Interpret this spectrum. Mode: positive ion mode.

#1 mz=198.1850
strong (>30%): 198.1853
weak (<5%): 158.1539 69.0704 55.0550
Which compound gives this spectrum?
C12H24NO+; most likely C12H23NO as [M+H]+. No structure assigned. Confidence 0.88. Elutes at 10.0 min.
Fragment ions: 55.0550 = C4H7+; 69.0704 = C5H9+; 158.1539 = C9H20NO+ (loss of C3H4); 198.1853 = C12H24NO+ (precursor)

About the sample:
Species named by the depositors: Water
Method: in-house method, reversed-phase LC-HRMS
Material: drinking water passive sampler extract
